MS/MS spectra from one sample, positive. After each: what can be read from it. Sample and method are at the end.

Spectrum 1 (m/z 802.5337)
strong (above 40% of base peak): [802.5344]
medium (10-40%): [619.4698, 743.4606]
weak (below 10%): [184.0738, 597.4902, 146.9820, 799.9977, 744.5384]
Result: Likely the lipid PC 36:5 (C44H78NO8P, [M+Na]+). (p = 0.86). Retention 328 s.

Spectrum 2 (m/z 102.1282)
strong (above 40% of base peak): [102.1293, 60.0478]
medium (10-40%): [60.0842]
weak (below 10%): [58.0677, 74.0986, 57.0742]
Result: Ion formula probably C6H16N+. May be an in-source fragment. Retention 328 s.

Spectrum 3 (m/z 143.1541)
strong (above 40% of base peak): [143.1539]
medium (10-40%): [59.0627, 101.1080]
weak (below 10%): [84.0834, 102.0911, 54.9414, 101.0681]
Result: C8H19N2+; most likely C8H18N2 as [M+H]+. No structure assigned. Retention 329 s.

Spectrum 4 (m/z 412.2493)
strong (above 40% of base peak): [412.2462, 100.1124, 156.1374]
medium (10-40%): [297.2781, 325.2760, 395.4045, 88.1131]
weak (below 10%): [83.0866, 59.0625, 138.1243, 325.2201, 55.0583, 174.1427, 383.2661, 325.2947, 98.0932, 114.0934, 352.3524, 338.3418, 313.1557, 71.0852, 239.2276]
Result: Small ions: 100.1124 C6H14N+, 88.1131 C5H14N+, 83.0866 C6H11+. Retention 329 s.

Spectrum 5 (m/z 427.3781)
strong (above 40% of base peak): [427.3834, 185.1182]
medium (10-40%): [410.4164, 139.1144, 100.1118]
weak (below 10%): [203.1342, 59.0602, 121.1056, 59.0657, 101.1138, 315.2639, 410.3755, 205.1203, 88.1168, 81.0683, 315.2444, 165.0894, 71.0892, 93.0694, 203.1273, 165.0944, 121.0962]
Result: Small ions: 100.1118 C6H14N+, 59.0602 C2H7N2+. Retention 331 s.

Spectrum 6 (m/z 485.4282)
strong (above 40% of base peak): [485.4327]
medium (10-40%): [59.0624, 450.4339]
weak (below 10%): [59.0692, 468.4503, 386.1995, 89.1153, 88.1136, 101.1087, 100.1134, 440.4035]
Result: Small ions: 101.1087 C5H13N2+, 100.1134 C6H14N+. Retention 331 s.

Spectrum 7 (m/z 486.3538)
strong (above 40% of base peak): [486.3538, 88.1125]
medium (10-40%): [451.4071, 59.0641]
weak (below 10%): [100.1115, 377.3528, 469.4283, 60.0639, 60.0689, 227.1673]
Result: Small ions: 100.1115 C6H14N+, 88.1125 C5H14N+. Retention 332 s.

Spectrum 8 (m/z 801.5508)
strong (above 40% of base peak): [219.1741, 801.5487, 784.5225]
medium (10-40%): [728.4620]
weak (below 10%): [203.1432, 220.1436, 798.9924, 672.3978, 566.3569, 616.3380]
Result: Peaks explained: 728.4620 C44H62N3O6+, 219.1741 C15H23O+, 203.1432 C14H19O+. Tentatively Irganox 3114, CC(C)(C)c1cc(Cn2c(=O)n(Cc3cc(C(C)(C)C)c(O)c(C(C)(C)C)c3)c(=O)n(Cc3cc(C(C)(C)C)c(O)c(C(C)(C)C)c3)c2=O)cc(C(C)(C)C)c1O (C48H69N3O6, [M+NH4]+). (p = 0.66). Retention 334 s.
Ranked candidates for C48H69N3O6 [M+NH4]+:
Irganox 3114, CC(C)(C)c1cc(Cn2c(=O)n(Cc3cc(C(C)(C)C)c(O)c(C(C)(C)C)c3)c(=O)n(Cc3cc(C(C)(C)C)c(O)c(C(C)(C)C)c3)c2=O)cc(C(C)(C)C)c1O (0.66)
other (0.34)

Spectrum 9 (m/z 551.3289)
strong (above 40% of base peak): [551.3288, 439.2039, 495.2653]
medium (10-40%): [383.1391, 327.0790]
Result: Fragment formulas: 495.2653 C30H40O4P+, 439.2039 C26H32O4P+, 383.1391 C22H24O4P+, 327.0790 C18H16O4P+. Tentatively bis(2,4-ditert-butylphenyl) phenyl phosphate, CC(C)(C)c1ccc(OP(=O)(Oc2ccccc2)Oc2ccc(C(C)(C)C)cc2C(C)(C)C)c(C(C)(C)C)c1 (C34H47O4P, [M+H]+). Class: Organic phosphoric acids and derivatives. (p = 0.55). Retention 336 s.
Ranked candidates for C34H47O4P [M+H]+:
bis(2,4-ditert-butylphenyl) phenyl phosphate, CC(C)(C)c1ccc(OP(=O)(Oc2ccccc2)Oc2ccc(C(C)(C)C)cc2C(C)(C)C)c(C(C)(C)C)c1 (0.55)
other (0.45)

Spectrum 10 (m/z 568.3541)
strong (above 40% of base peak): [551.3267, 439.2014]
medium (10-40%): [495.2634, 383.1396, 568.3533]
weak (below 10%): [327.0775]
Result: C34H51NO4P+; most likely C34H47O4P as [M+NH4]+. No structure assigned. (p = 0.90). Retention 336 s.
Ranked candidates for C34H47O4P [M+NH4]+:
bis(2,4-ditert-butylphenyl) phenyl phosphate, CC(C)(C)c1ccc(OP(=O)(Oc2ccccc2)Oc2ccc(C(C)(C)C)cc2C(C)(C)C)c(C(C)(C)C)c1 (0.22)
CC(C)(C)c1ccc(OP(=O)(Oc2ccc(C(C)(C)C)cc2)Oc2ccc(C(C)(C)C)cc2C(C)(C)C)cc1 (in silico) (0.12)
other (0.66)

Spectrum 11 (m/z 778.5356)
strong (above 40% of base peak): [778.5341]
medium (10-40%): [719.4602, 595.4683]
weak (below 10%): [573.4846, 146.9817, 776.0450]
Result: Ion formula probably C42H78NNaO8P+. (p = 0.51). Retention 342 s.

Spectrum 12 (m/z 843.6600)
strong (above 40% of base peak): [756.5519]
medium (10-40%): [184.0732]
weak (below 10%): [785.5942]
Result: Assigned ions: 756.5519 C42H79NO8P+, 184.0732 C5H15NO4P+. C47H92N2O8P+; most likely C47H88NO8P as [M+NH4]+. No structure assigned. (p = 0.82). Retention 343 s.

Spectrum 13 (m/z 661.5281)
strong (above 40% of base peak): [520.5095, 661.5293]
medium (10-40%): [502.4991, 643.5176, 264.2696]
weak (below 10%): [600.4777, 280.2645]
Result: Likely the lipid PE-Cer 34:1;O2 (C36H73N2O6P, [M+H]+). (p = 0.73). Retention 355 s.

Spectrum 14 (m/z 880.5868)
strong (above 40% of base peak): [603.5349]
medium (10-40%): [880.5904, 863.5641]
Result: C45H87NO13P+; most likely C45H83O13P as [M+NH4]+. No structure assigned. Class: Glycerophospholipids. (p = 1.00). Retention 356 s.

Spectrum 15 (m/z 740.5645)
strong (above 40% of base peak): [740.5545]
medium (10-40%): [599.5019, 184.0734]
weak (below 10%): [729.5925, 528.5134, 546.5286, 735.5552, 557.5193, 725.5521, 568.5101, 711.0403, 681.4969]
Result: Ion formula probably C42H79NO7P+. A better scan would help confirm this. (p = 0.58). Retention 357 s.

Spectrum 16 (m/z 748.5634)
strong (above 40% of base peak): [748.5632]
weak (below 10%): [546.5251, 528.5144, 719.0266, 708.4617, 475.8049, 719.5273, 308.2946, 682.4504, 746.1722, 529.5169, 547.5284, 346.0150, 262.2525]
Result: Tentatively the lipid PC O-36:5 (C44H80NO7P, [M+H-H2O]+). A better scan would help confirm this. (p = 0.67). Retention 357 s.

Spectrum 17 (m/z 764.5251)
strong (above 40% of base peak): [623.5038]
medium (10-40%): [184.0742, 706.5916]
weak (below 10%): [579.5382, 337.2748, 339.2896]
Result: Ion formula probably C43H75NO8P+. A better scan would help confirm this. Retention 360 s.

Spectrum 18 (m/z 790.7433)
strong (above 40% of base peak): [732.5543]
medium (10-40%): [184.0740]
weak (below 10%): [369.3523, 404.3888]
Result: Ion formula probably C54H96NO2+. Some main peaks are unassigned, so the spectrum may be mixed. Retention 360 s.

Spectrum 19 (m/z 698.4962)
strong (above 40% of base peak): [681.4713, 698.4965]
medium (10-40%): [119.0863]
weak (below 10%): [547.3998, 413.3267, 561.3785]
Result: Ion formula probably C42H68NO7+. (p = 0.58). Retention 368 s.
Ranked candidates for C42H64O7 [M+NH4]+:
CCCCCCCCCCCCCCCCCC(=O)OCC(O)C1OC(c2ccc(C)c(C)c2)OC2COC(c3ccc(C)c(C)c3)OC21 (0.14)
other (0.86)

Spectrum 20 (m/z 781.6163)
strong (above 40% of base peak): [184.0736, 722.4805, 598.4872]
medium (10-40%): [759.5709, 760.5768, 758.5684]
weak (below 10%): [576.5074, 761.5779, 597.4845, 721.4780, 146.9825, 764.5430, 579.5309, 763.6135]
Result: Tentatively the lipid SM 40:4;O2 (C45H85N2O6P, [M+H]+). (p = 0.59). Retention 376 s.

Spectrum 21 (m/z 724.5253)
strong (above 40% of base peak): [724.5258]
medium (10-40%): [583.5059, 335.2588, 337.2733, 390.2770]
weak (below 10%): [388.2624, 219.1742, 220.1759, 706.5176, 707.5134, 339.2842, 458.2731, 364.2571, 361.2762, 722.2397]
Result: The ion is C41H75NO7P+. (p = 0.99). Retention 383 s.

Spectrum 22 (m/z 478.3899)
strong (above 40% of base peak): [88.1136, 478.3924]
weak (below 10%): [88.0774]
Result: Ion formula probably C29H52NO4+. A better scan would help confirm this. Some main peaks are unassigned, so the spectrum may be mixed. Retention 392 s.

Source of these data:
Organism or sample type: Homo sapiens
Sample: treatment: rest; material: plasma; method: reversed-phase LC-MS, positive mode, QTOF; clinical group: scleroderma with PAH
Project: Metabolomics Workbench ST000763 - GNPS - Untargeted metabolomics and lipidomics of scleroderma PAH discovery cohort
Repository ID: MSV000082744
